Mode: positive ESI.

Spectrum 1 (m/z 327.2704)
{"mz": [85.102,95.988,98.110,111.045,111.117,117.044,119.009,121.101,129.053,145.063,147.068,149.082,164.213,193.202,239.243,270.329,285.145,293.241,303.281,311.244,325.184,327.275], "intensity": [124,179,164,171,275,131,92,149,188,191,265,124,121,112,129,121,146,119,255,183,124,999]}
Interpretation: Fragments with one fitting formula: 111.117 C8H15+, 85.102 C6H13+. RT 6.9 min.

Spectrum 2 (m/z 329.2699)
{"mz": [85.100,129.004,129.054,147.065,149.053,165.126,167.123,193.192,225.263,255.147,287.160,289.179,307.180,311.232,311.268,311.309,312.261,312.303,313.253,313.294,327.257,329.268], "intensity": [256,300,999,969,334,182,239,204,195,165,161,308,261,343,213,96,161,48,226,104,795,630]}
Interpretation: Fragments with one fitting formula: 85.100 C6H13+. Ranked ion formulas (unconfirmed): C19H37O4+ 0.23. RT 6.9 min.

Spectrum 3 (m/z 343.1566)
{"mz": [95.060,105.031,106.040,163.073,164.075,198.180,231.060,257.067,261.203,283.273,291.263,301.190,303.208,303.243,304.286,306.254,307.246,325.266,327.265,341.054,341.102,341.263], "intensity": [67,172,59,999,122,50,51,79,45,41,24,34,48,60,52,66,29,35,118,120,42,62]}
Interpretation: Best ion formula, uncertain: C20H23O5+. This scan alone may not settle the call. Much of the strong signal is not assigned to this ion. RT 6.9 min.

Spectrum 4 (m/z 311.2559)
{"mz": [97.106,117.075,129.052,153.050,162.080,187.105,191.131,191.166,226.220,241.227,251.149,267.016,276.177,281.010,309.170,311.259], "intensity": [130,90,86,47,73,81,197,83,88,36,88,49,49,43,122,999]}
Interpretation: Best ion formula, uncertain: C17H36NaO3+. This ion alone may not settle the call. RT 7.0 min.

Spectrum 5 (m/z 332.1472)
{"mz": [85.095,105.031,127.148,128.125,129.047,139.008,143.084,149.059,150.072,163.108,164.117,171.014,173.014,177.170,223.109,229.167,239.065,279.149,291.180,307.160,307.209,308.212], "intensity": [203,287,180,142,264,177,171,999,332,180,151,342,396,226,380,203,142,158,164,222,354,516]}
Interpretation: The ion is C18H22NO5+. This scan alone may not settle the call. Much of the strong signal is not assigned to this ion. RT 6.8 min.

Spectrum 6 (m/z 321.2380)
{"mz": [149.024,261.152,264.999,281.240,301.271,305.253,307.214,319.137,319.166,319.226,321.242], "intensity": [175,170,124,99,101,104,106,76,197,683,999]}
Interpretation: The ion is C18H34NaO3+. This ion alone may not settle the call. RT 6.8 min.

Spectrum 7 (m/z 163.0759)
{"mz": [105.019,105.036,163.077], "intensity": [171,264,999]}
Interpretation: The ion is C10H11O2+. This scan alone may not settle the call. RT 6.9 min.

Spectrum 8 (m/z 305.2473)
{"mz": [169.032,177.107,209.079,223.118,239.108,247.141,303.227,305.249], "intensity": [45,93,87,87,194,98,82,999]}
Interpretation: Best ion formula, uncertain: C18H34NaO2+. This ion alone may not settle the call. RT 7.0 min.

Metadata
Acquired on: maXis
Method: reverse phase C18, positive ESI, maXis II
Run type: blank
Title: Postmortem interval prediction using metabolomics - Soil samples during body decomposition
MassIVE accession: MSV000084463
